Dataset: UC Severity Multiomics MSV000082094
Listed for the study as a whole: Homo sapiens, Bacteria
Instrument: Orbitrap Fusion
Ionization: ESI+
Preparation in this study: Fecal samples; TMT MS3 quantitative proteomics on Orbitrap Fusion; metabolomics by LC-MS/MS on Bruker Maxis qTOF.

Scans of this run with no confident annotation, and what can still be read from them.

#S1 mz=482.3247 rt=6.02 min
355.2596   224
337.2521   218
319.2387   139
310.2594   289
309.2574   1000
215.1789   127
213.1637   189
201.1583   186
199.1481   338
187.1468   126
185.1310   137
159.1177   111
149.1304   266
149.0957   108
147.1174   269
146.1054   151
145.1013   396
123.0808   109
C30H44NO4+; most likely C30H43NO4 as [M+H]+. No structure assigned. Likely class: Steroids and steroid derivatives.
Chance of each structure for C30H43NO4 [M+H]+: CC(CCC(=O)Nc1ccccc1O)C1CCC2C3CCC4CC(O)CCC4(C)C3CC(=O)C12C (in silico) 7%; CC(CCC(=O)Nc1ccc(O)cc1)C1CCC2C3CCC4CC(O)CCC4(C)C3CC(=O)C12C (in silico) 6%; none of these 87%

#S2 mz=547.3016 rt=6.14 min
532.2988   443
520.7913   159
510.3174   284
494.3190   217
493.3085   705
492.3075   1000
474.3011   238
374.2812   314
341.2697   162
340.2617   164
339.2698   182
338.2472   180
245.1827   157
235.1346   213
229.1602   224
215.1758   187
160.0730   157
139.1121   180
Low-mass fragments fit 139.1121 C9H15O+.

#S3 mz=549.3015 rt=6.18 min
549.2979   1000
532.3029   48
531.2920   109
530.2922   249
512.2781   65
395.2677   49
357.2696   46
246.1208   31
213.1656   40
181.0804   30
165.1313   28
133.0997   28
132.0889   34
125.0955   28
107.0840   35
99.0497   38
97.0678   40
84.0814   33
Losses from the precursor: H2O to 531.2920. Low-mass fragments fit 84.0814 C5H10N+.

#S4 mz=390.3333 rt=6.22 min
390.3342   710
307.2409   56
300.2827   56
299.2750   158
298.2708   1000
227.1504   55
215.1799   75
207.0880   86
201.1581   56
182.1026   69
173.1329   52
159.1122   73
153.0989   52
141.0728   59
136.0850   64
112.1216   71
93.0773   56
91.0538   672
Ranked ion formulas (unconfirmed): C25H44NO2+, score 0.42. Low-mass fragments fit 173.1329 C13H17+, 91.0538 C7H7+.

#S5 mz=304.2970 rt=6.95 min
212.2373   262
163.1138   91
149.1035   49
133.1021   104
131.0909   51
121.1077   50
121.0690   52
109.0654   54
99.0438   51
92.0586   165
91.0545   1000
Ranked ion formulas (unconfirmed): C21H38N+, score 0.58. Low-mass fragments fit 91.0545 C7H7+.

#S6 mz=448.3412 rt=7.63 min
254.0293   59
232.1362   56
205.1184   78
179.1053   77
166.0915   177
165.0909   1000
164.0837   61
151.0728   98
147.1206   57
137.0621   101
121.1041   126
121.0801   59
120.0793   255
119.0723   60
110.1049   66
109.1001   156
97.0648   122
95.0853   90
Composition C27H46NO4+; not identified further. A better scan would help confirm this.

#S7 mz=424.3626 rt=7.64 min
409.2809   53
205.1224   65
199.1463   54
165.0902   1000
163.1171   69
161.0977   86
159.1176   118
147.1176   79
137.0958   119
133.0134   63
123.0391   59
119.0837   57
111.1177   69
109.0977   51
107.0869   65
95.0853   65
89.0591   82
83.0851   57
Low-mass fragments fit 95.0853 C7H11+, 89.0591 C4H9O2+, 83.0851 C6H11+.

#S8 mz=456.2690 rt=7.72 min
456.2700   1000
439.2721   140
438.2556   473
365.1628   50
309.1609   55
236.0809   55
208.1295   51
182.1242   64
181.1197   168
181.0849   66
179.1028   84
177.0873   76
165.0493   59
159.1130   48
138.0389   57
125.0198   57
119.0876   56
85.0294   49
Composition C25H39NNaO5+; not identified further. Another ion of the same compound would help confirm this.

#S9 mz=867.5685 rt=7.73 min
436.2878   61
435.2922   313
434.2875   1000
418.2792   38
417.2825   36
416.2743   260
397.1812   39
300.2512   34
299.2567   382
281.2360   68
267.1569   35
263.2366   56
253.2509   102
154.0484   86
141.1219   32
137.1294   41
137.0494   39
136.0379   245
Ion formula probably C50H79N2O10+. Likely class: Benzene and substituted derivatives.

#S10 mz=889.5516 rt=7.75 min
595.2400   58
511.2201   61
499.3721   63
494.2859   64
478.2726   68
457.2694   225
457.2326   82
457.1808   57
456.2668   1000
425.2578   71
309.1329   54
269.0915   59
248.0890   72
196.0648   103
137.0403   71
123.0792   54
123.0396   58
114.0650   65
Ion formula probably C50H78N2NaO10+. Another ion of the same compound would help confirm this.

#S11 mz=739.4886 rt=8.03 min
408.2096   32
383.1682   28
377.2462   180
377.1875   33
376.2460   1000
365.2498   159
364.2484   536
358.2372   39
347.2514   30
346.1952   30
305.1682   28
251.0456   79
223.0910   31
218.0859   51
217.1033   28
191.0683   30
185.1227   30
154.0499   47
Ion formula probably C43H67N2O8+. A better scan would help confirm this.
Chance of each structure for C43H66N2O8 [M+H]+: CCCC(CC(=O)C1CC2(CN1C(=O)C(CC(=O)CC(C(=O)N1CCOCC1)C1CCCCC1)C(C)(C)C)C(C)(C)C21COC1)C(=O)C(=O)CC1CC1 13%; none of these 87%

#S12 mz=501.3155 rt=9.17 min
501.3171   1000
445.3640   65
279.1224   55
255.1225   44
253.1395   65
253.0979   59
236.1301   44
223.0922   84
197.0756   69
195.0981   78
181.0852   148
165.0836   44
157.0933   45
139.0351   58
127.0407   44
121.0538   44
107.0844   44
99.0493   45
Ion formula probably C28H46NaO6+.

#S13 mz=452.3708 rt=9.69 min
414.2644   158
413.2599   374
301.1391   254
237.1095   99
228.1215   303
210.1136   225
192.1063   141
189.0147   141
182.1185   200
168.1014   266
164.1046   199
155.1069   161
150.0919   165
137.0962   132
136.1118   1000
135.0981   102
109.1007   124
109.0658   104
Ion formula probably C27H50NO4+.
